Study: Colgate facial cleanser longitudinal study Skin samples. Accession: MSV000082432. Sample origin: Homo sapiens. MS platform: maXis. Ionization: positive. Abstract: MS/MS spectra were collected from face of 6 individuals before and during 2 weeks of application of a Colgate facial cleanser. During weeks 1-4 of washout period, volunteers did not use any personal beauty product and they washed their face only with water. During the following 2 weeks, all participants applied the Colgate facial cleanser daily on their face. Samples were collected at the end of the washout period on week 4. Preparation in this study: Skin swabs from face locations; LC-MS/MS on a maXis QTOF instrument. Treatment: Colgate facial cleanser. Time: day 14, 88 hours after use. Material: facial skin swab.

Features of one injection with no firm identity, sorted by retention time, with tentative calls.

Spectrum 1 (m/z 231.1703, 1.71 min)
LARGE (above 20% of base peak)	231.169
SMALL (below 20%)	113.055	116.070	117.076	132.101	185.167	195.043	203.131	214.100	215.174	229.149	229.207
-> Ion C11H23N2O3+, likely [M+H]+ of C11H22N2O3; structure open.
Ranked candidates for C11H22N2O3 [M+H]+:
  0.20 Valylleucine, CC(C)CC(NC(=O)C(N)C(C)C)C(=O)O
  0.80 something else
Fragment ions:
  231.169 = precursor
  132.101 = C6H14NO2+
  116.070 = C5H10NO2+

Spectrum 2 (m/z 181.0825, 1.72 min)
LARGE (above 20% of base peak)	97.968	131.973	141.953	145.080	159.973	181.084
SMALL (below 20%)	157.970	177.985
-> Reads as inorganic or metal-containing ion. This scan alone may not settle the call.

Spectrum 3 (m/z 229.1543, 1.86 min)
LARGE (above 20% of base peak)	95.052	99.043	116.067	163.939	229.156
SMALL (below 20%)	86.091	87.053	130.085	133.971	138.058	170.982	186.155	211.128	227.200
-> Ion formula C11H21N2O3+; adduct and structure open. This scan alone may not settle the call. Much of the strong signal is not assigned to this ion.

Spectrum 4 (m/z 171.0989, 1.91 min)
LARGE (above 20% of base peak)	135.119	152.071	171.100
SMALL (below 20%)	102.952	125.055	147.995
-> Ion formula probably C7H16NaO3+. This scan alone may not settle the call.

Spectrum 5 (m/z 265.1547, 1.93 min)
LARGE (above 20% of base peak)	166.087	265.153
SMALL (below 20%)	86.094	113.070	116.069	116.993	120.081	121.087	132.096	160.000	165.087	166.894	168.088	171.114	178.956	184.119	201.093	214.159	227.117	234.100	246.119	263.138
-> Ion formula probably C14H21N2O3+. This scan alone may not settle the call.

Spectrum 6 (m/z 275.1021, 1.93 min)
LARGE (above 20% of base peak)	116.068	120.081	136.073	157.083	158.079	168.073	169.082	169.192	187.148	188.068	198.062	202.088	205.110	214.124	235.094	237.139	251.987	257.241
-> Ion formula C14H15N2O4+; adduct and structure open. This scan alone may not settle the call. Much of the strong signal is not assigned to this ion.

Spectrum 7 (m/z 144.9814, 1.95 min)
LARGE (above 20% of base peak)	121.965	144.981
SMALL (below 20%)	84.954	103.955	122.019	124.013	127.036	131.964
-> Reads as inorganic or metal-containing ion.

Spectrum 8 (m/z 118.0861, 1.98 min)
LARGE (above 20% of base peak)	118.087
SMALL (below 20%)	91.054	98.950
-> Ion formula probably C5H12NO2+.

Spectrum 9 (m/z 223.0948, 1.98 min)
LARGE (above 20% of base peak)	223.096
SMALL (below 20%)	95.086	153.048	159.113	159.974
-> Ion formula probably C12H15O4+. This scan alone may not settle the call.

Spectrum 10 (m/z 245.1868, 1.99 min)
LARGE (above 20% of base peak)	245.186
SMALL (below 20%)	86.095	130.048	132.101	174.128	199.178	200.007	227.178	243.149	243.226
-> Ion C12H25N2O3+, likely [M+H]+ of C12H24N2O3; structure open.

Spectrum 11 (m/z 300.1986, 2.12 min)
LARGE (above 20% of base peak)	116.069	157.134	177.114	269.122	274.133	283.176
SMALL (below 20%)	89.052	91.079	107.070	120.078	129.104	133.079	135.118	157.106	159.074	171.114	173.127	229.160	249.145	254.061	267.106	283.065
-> Ion formula probably C12H30NO7+. This scan alone may not settle the call.

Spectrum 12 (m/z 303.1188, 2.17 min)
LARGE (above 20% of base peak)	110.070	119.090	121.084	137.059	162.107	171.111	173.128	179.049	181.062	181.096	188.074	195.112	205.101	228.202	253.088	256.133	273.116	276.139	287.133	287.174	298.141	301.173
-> Ion formula probably C15H20NaO5+. This scan alone may not settle the call.

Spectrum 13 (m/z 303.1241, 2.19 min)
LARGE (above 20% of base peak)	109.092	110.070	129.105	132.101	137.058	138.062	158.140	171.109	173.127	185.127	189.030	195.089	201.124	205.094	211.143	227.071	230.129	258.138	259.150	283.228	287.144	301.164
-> Ion formula C17H19O5+; adduct and structure open. This scan alone may not settle the call. Much of the strong signal is not assigned to this ion.

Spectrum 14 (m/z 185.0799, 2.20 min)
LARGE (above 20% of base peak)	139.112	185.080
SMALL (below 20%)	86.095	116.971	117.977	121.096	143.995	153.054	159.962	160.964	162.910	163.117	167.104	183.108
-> Neutral losses: CH4O to 153.054. Fragments with one fitting formula: 121.096 C4H13N2O2+.

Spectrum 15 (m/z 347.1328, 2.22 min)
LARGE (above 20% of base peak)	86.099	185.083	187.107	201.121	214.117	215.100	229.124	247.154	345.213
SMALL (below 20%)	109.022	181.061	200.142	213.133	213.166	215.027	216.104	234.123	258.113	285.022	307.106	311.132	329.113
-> Ion formula probably C15H23O9+. This scan alone may not settle the call. Much of the strong signal is not assigned to this ion.
